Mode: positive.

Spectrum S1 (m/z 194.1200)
tall, >40%: 194.117 [precursor] / 135.044 [C8H7O2+]
medium, 10-40%: 89.060 / 58.066 [C3H8N+]
short, <10%: 133.086 / 136.047 / 170.973 / 107.070 / 151.096 / 107.049 / 59.050
What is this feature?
C11H16NO2+; most likely C11H15NO2 as [M+H]+. No structure assigned. Estimated probability 0.84. Observed at 0.6 min.
Ranked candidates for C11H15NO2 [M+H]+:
  Butyl 4-aminobenzoate, CCCCOC(=O)c1ccc(N)cc1: 20%
  pentyl pyridine-4-carboxylate, CCCCCOC(=O)c1ccncc1: 4%
  none of these: 76%

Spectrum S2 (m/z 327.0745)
tall, >40%: 247.119 [C12H15N4O2+]
medium, 10-40%: 134.047 / 308.026 / 248.121 / 233.036
short, <10%: 261.032 / 149.071 [C8H9N2O+] / 89.060 [C4H9O2+] / 327.076 [precursor] / 246.045 / 309.030 / 232.028 / 87.007
Best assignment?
Tentative composition C12H15N4O5S+. Estimated probability 0.68. Observed at 1.4 min.

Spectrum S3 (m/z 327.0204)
tall, >40%: 261.007 / 247.119 / 233.013 [C9H5N4O2S+] / 309.010 [C11H9N4O3S2+]
medium, 10-40%: 134.048 / 262.011 / 248.122 / 234.016 / 197.019 [C8H9N2S2+] / 162.012 [C7H4N3S+] / 310.012
short, <10%: 89.060 / 143.117 / 149.071 [C8H9N2O+] / 86.097 / 72.081 / 110.071 [C5H8N3+] / 190.008 / 103.039 [C4H7O3+] / 156.077 / 283.173 / 315.273
Best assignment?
Tentative composition C11H11N4O4S2+. Estimated probability 0.61. Observed at 1.5 min.
Ranked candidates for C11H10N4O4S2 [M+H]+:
  Hirudonucleodisulfide b, CSc1c(C(O)CO)sc2nc3[nH]c(=O)[nH]c(=O)c3nc12: 24%
  none of these: 76%

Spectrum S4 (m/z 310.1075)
tall, >40%: 310.107 [precursor] / 238.086 [C15H12NO2+]
medium, 10-40%: 282.075 [C16H12NO4+] / 86.097
short, <10%: 84.081 / 156.076 / 196.060 [C9H10NO4+] / 223.150 / 156.012 / 248.756 / 286.924 / 167.034 [C8H7O4+] / 102.135 / 103.860
Best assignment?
C18H16NO4+; most likely C18H15NO4 as [M+H]+. No structure assigned. Estimated probability 0.88. Observed at 2.0 min.
Ranked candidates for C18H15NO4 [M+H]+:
  ethyl 4-(1,3-dioxo-4H-isoquinolin-2-yl)benzoate, CCOC(=O)c1ccc(N2C(=O)Cc3ccccc3C2=O)cc1: 17%
  none of these: 83%

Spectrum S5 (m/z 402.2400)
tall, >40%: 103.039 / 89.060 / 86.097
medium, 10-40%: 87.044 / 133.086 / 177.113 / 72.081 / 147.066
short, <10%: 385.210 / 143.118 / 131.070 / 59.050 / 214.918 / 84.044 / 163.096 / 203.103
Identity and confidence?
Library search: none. Ranked ion formulas (unconfirmed): C19H36N3O4S+, score 0.25. Small ions: 103.039 C4H7O3+, 89.060 C4H9O2+, 87.044 C4H7O2+, 86.097 C5H12N+, 84.044 C4H6NO+, 72.081 C4H10N+, 59.050 C3H7O+. Observed at 2.0 min.

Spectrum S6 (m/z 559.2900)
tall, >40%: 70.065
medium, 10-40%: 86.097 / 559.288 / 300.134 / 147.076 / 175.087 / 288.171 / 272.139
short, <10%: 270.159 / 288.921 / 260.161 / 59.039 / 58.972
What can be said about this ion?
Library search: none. No formula scored well. Small ions: 86.097 C5H12N+, 70.065 C4H8N+. Observed at 2.2 min.

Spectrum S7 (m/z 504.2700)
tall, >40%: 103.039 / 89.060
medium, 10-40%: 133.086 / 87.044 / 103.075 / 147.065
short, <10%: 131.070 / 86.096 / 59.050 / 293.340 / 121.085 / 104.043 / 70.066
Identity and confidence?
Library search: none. Ranked ion formulas (unconfirmed): C26H38N3O7+, score 0.08. Small ions: 103.039 C4H7O3+, 89.060 C4H9O2+, 87.044 C4H7O2+, 86.096 C5H12N+. Observed at 2.3 min.

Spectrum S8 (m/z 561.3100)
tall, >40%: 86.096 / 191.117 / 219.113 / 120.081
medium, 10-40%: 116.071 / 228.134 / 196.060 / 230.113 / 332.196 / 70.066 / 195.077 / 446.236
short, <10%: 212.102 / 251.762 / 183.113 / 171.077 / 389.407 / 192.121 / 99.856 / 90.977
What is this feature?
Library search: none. No formula scored well. Small ions: 120.081 C8H10N+, 116.071 C5H10NO2+, 86.096 C5H12N+, 70.066 C4H8N+. Observed at 2.4 min.

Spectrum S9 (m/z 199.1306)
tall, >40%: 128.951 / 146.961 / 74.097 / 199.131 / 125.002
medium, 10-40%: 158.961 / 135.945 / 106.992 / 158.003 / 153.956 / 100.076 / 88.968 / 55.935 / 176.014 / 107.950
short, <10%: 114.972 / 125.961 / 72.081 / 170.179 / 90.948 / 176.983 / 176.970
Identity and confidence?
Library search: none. No formula scored well. Small ions: 74.097 C4H12N+. Observed at 2.8 min.

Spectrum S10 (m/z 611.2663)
tall, >40%: 478.262 / 335.237 / 460.252 / 126.022 [C2H8NO3S+]
medium, 10-40%: 514.283 [C26H44NO7S+] / 208.064 [C7H14NO4S+] / 479.265 / 336.240 / 317.226 / 461.255 / 353.248 / 227.143 [C16H19O+] / 253.159 / 496.274 [C23H46NO6S2+] / 235.148 / 515.287
short, <10%: 209.132 / 531.310 [C26H47N2O7S+] / 199.148 [C15H19+] / 497.275 / 318.232 / 229.159 [C16H21O+]
Identity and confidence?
C26H47N2O10S2+; most likely C26H43NO10S2 as [M+NH4]+. No structure assigned. Estimated probability 0.84. Observed at 3.0 min.

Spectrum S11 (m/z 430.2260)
tall, >40%: 126.022 [C2H8NO3S+]
medium, 10-40%: 287.200 [C19H27O2+] / 269.189 [C19H25O+] / 308.113
short, <10%: 251.180 [C19H23+] / 133.101 [C10H13+] / 108.012 / 244.096 / 430.227 [precursor] / 105.069 / 81.070 / 288.204 / 395.206 / 145.102 / 321.273 / 211.148 / 185.132 / 188.953 / 65.934
What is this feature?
Tentative composition C21H36NO6S+. Estimated probability 0.59. Observed at 3.0 min.

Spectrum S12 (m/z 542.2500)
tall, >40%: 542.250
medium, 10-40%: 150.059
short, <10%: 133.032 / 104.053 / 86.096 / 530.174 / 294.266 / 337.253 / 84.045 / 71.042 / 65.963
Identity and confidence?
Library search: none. No formula scored well. Small ions: 86.096 C5H12N+, 84.045 C4H6NO+. Observed at 3.1 min.

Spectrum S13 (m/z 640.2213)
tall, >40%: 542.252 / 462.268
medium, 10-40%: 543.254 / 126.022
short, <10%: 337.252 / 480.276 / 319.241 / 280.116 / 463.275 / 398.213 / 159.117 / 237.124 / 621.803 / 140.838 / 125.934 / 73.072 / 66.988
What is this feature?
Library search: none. Ranked ion formulas (unconfirmed): C28H43NNaO10S2+, score 0.12. Observed at 3.2 min.

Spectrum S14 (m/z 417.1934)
tall, >40%: 319.225 [C18H32NaO3+] / 301.213
medium, 10-40%: 195.100 [C9H16NaO3+] / 320.227 / 335.218 [C18H32NaO4+] / 317.208 / 353.231 [C18H34NaO5+]
short, <10%: 318.214 / 206.926 / 95.086 [C7H11+] / 374.326 / 90.977 / 143.016 [C6H7O2S+] / 62.987
What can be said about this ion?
Tentative composition C18H34NaO7S+. Estimated probability 0.66. Observed at 3.2 min.
Ranked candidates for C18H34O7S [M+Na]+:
  8-(3-octyloxiran-2-yl)-8-sulfooctaneperoxoic acid, CCCCCCCCC1OC1C(CCCCCCC(=O)OO)S(=O)(=O)O: 8%
  9-(3-heptyloxiran-2-yl)-9-sulfononaneperoxoic acid, CCCCCCCC1OC1C(CCCCCCCC(=O)OO)S(=O)(=O)O: 7%
  10-hydroxy-11-(3-pentyloxiran-2-yl)-9-sulfoundecanoic acid, CCCCCC1OC1CC(O)C(CCCCCCCC(=O)O)S(=O)(=O)O: 6%
  none of these: 79%

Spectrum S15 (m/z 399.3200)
tall, >40%: 381.315 / 109.101 [C8H13+]
medium, 10-40%: 71.086 [C5H11+] / 382.318 / 159.117 [C12H15+] / 399.325 [precursor] / 145.101 [C11H13+] / 111.044 [C6H7O2+] / 255.211 [C19H27+] / 107.085 [C8H11+] / 147.065 [C6H11O4+] / 85.101 [C6H13+] / 57.070 [C4H9+] / 95.085 [C7H11+] / 101.060 [C5H9O2+] / 171.117 [C13H15+] / 161.132 [C12H17+] / 254.198 / 123.117 [C9H15+] / 213.163 [C16H21+] / 55.055 [C4H7+] / 241.194
Annotation?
C22H43N2O4+; most likely C22H42N2O4 as [M+H]+. No structure assigned. This scan alone may not settle the call. Estimated probability 0.78. Observed at 3.8 min.

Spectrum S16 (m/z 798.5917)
tall, >40%: 391.284 [C24H39O4+] / 373.274 [C24H37O3+] / 309.257 [C23H33+] / 355.263 [C24H35O2+]
medium, 10-40%: 392.289 / 670.192
short, <10%: 620.982 / 140.035 [C6H6NO3+] / 310.260 / 621.082 / 118.871 / 78.970
What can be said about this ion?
Tentative composition C48H80NO8+. Another ion of the same compound would help confirm this. Estimated probability 0.62. Observed at 4.7 min.

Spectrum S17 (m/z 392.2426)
tall, >40%: 149.023 [C8H5O3+]
medium, 10-40%: 81.070 [C6H9+] / 95.085 [C7H11+] / 67.055 [C5H7+] / 71.086 [C5H11+] / 293.246 [C19H33O2+] / 109.101 [C8H13+] / 123.117 [C9H15+] / 167.034 [C8H7O4+] / 57.070 [C4H9+] / 150.026
short, <10%: 327.262 / 137.133 [C10H17+] / 373.267 / 135.117 [C10H15+] / 355.261 / 173.133 [C13H17+] / 121.101 [C9H13+] / 309.257 / 147.117 [C11H15+] / 93.070 [C7H9+] / 145.101 [C11H13+]
Identity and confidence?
Tentative composition C19H38NO5S+. This scan alone may not settle the call. Estimated probability 0.71. Observed at 4.8 min.

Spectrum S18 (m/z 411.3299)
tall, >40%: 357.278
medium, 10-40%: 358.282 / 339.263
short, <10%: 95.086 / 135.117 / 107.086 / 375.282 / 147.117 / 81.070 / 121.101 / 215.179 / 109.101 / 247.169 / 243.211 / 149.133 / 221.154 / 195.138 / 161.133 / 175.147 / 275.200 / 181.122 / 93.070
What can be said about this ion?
[M+NH4]+ of C24H40O4; probably Deoxycholic acid, CC(CCC(=O)O)C1CCC2C3CCC4CC(O)CCC4(C)C3CC(O)C12C or a near isomer. Class: Steroids and steroid derivatives. What was isolated is the M+1 isotope of that ion. Estimated probability 0.71. Observed at 5.0 min.

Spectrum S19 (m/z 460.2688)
tall, >40%: 133.065 [C9H9O+]
medium, 10-40%: 119.085 [C9H11+] / 281.138 [C15H21O5+] / 179.071 [C10H11O3+] / 113.060 [C6H9O2+]
short, <10%: 323.160 / 263.127 [C15H19O4+] / 81.070 [C6H9+] / 165.091 [C10H13O2+] / 107.085 [C8H11+] / 135.117 [C10H15+] / 134.068 / 131.070 [C6H11O3+] / 91.924 / 151.074 [C9H11O2+] / 123.117 [C9H15+] / 64.978 / 95.086 [C7H11+] / 93.070 [C7H9+] / 251.165 [C15H23O3+] / 109.101 / 95.049
Best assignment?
Tentative composition C26H38NO6+. Estimated probability 0.84. Observed at 5.0 min.

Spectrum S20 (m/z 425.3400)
tall, >40%: 165.091 [C10H13O2+] / 85.028 [C4H5O2+]
medium, 10-40%: 59.050 [C3H7O+] / 81.070 [C6H9+] / 95.085 [C7H11+] / 109.101 [C8H13+] / 69.070 [C5H9+] / 205.123 [C13H17O2+] / 123.117 [C9H15+] / 83.086 [C6H11+]
short, <10%: 137.132 [C10H17+] / 166.094 / 60.081 / 117.091 [C6H13O2+] / 121.101 [C9H13+] / 191.106 [C12H15O2+] / 357.148 / 90.977 / 135.117 [C10H15+] / 107.086 [C8H11+] / 55.055 [C4H7+] / 93.070 [C7H9+]
What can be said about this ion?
Tentatively alpha-Tocotrienol, CC(C)=CCCC(C)=CCCC(C)=CCCC1(C)CCc2c(C)c(O)c(C)c(C)c2O1 (C29H44O2, [M+H]+). Estimated probability 0.62. Observed at 5.2 min.
Ranked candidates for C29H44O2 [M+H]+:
  alpha-Tocotrienol, CC(C)=CCCC(C)=CCCC(C)=CCCC1(C)CCc2c(C)c(O)c(C)c(C)c2O1: 62%
  C=CC(=C(C)CCC=C(C)CCCC(C)C)C1(C)CCc2c(C)c(O)c(C)c(C)c2O1: 3%
  none of these: 35%

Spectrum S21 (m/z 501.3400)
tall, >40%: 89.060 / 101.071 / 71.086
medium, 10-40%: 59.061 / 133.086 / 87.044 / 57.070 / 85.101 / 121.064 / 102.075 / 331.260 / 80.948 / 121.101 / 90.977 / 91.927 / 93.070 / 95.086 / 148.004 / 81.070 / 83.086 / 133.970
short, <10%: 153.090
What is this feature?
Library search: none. No formula scored well. Small ions: 121.101 C9H13+, 101.071 C4H9N2O+, 95.086 C7H11+, 93.070 C7H9+, 89.060 C4H9O2+, 87.044 C4H7O2+, 85.101 C6H13+, 83.086 C6H11+, 81.070 C6H9+, 71.086 C5H11+, 59.061 C2H7N2+, 57.070 C4H9+. Observed at 5.3 min.

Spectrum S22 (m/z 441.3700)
tall, >40%: 90.977 / 95.086 [C7H11+] / 109.101 [C8H13+] / 73.029 [C3H5O2+] / 81.070 [C6H9+] / 107.085 [C8H11+] / 135.117 [C10H15+] / 119.085 [C9H11+] / 370.367
medium, 10-40%: 95.049 [C6H7O+] / 123.116 [C9H15+] / 121.101 [C9H13+] / 256.227 / 165.091 [C10H13O2+] / 93.070 [C7H9+] / 175.148 [C13H19+] / 147.117 [C11H15+] / 149.132 [C11H17+] / 161.132 [C12H17+] / 57.070 [C4H9+] / 69.070 [C5H9+] / 189.164 [C14H21+]
Which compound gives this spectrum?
Ion formula C30H49O2+; adduct and structure open. Estimated probability 1.00. Observed at 5.3 min.

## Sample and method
Organism: Mus musculus
Acquired on: Q Exactive
Preparation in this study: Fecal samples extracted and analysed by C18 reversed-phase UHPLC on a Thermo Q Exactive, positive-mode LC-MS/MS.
Run details: latitude and longitude as deposited: 42.06 N, 87.67 W; time: before sleep disruption; method: C18 RP UHPLC, Q Exactive, positive mode; strain: C57BL/6N; medium: high-fat diet; treatment: control (no sleep disruption); material: feces
Study: ONR MouseStudy
MassIVE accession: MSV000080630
